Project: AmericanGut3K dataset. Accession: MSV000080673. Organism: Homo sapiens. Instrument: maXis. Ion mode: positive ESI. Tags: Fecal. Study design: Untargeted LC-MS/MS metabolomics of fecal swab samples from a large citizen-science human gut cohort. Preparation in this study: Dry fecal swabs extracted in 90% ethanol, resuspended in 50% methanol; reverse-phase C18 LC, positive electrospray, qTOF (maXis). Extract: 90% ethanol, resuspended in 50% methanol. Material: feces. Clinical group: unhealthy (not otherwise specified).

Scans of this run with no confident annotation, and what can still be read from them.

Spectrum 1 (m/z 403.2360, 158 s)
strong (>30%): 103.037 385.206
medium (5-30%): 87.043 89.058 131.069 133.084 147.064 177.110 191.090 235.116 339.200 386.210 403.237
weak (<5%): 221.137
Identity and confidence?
Reads as magnesium adduct ion (MgC14H36N4O6Na+). (p = 0.73)

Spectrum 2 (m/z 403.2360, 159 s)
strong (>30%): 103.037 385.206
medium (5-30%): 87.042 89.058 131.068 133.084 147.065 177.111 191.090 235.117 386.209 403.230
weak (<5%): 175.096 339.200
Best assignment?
Reads as magnesium adduct ion (MgC14H36N4O6Na+). (p = 0.73)

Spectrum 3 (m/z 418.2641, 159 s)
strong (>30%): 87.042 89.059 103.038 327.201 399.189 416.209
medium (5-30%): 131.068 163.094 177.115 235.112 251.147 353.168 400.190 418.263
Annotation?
Losses from the precursor: C3H9NO2 to 327.201. Small ions: 103.038 C4H7O3+, 89.059 C4H9O2+.

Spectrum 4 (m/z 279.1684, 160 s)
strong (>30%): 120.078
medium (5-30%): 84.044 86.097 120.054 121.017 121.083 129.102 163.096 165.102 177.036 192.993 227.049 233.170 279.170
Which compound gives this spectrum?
Ion C15H23N2O3+, likely [M+H]+ of C15H22N2O3; structure open. Likely class: Carboxylic acids and derivatives. A better scan would help confirm this. (p = 0.73).
Peak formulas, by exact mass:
84.044 = C4H6NO+
129.102 = C6H13N2O+
165.102 = C9H13N2O+
279.170 = C15H23N2O3+ (precursor)

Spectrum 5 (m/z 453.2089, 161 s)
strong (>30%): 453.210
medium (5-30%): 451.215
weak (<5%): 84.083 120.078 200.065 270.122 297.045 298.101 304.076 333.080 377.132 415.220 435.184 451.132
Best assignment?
Best ion formula, uncertain: C24H31F2O6+. A better scan would help confirm this.

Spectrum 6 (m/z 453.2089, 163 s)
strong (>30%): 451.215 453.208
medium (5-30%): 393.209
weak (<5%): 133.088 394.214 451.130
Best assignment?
Best ion formula, uncertain: C24H31F2O6+. A better scan would help confirm this. Much of the strong signal is not assigned to this ion.

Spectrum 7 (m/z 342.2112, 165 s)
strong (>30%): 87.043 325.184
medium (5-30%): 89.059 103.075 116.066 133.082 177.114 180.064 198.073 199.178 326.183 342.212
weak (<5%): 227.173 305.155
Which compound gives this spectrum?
Best ion formula, uncertain: C14H32NO8+.

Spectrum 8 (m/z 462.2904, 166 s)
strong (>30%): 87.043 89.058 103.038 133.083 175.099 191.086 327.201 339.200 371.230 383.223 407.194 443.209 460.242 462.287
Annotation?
Ion formula C19H44NO11+; adduct and structure open. A better scan would help confirm this. Much of the strong signal is not assigned to this ion.

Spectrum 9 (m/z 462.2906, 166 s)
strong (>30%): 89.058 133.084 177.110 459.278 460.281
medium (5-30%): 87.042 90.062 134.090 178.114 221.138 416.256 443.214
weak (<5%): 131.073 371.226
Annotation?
Ion formula C19H44NO11+; adduct and structure open. A better scan would help confirm this. Much of the strong signal is not assigned to this ion.

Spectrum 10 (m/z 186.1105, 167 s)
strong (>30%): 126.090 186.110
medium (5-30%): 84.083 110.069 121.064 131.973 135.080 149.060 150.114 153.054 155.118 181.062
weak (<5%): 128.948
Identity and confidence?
Losses from the precursor: C2H4O2 to 126.090.

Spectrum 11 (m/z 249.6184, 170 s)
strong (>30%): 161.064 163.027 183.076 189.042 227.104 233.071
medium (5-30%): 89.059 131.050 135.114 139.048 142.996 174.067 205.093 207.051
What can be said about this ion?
Unassigned.

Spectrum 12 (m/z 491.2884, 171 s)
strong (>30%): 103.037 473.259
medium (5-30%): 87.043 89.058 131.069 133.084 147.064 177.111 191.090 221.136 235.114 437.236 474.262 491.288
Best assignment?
Best ion formula, uncertain: C28H44O5P+. This spectrum alone may not be enough to confirm it. Much of the strong signal is not assigned to this ion.

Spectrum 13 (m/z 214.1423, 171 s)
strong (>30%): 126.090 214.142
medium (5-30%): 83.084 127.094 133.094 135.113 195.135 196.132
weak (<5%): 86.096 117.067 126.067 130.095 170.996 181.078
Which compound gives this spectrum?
Ion formula C11H20NO3+; adduct and structure open. A better scan would help confirm this.

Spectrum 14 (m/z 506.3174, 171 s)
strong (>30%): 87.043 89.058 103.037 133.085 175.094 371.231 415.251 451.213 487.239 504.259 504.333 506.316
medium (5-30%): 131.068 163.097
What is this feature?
Best ion formula, uncertain: C21H48NO12+. A better scan would help confirm this.

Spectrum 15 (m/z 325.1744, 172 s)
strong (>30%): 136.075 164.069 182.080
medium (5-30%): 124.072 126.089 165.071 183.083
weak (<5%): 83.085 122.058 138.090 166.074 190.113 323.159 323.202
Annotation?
Best ion formula, uncertain: C16H25N2O5+. This ion alone may not settle the call. (p = 0.63).
Peak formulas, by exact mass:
83.085 = C6H11+
136.075 = C8H10NO+
164.069 = C9H10NO2+
182.080 = C9H12NO3+

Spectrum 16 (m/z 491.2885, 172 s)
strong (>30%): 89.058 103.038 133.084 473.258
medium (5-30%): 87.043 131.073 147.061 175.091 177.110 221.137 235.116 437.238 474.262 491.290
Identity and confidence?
Best ion formula, uncertain: C28H44O5P+. This spectrum alone may not be enough to confirm it.

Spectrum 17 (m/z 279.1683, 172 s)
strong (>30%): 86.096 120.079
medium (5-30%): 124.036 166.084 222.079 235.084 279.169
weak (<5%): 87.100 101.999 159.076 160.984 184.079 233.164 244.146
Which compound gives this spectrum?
Ion formula C15H23N2O3+; adduct and structure open. A better scan would help confirm this.

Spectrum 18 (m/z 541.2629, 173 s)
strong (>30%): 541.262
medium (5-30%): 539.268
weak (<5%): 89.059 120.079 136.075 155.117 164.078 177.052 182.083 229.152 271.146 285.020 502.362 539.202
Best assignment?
Best ion formula, uncertain: C22H46KO12+. A better scan would help confirm this.

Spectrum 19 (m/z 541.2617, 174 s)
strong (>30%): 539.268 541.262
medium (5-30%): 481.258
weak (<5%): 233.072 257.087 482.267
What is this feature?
Best ion formula, uncertain: C22H46KO12+. A better scan would help confirm this.

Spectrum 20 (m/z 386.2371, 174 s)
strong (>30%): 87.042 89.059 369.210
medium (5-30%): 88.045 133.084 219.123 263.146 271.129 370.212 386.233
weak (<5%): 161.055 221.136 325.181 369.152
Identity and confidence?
Ion formula C16H36NO9+; adduct and structure open. A better scan would help confirm this.

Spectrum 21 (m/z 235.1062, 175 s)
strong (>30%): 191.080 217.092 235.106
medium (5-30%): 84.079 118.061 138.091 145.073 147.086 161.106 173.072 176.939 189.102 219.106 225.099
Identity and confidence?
Ion formula C12H15N2O3+; adduct and structure open. A better scan would help confirm this.

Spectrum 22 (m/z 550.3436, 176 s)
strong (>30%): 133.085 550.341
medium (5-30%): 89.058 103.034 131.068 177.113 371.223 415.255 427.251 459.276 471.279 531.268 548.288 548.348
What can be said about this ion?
Ion formula C23H52NO13+; adduct and structure open. A better scan would help confirm this.

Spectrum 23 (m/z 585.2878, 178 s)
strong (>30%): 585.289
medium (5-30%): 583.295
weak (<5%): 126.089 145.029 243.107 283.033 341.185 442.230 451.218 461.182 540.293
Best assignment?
Best ion formula, uncertain: C24H50KO13+. A better scan would help confirm this.

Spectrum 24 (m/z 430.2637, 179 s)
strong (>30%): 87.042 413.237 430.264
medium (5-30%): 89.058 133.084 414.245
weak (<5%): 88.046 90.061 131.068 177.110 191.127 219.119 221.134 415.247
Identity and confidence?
Best ion formula, uncertain: C18H40NO10+. This ion alone may not settle the call. Much of the strong signal is not assigned to this ion.

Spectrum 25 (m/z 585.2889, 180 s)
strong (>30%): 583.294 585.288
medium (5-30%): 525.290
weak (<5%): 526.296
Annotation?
Best ion formula, uncertain: C24H50KO13+. A better scan would help confirm this. Much of the strong signal is not assigned to this ion.

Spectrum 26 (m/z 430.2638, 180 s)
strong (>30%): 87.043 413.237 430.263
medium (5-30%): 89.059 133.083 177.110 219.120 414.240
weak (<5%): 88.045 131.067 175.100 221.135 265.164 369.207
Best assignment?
Best ion formula, uncertain: C18H40NO10+. This ion alone may not settle the call.

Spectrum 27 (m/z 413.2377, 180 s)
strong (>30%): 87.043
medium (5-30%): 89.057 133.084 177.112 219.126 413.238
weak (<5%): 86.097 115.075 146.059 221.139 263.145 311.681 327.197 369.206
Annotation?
Ion C18H37O10+, likely [M+H]+ of C18H36O10; structure open. A better scan would help confirm this. (p = 0.76).
Peak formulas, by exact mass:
87.043 = C4H7O2+
115.075 = C6H11O2+
177.112 = C8H17O4+
413.238 = C18H37O10+ (precursor)

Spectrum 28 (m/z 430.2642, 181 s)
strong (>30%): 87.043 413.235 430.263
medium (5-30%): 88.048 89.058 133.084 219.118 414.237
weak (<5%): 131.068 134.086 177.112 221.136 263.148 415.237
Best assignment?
Best ion formula, uncertain: C18H40NO10+. This ion alone may not settle the call.

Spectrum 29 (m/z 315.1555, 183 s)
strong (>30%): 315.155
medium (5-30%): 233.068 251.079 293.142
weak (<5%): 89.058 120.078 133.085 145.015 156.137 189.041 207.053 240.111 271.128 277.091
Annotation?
Not annotated.
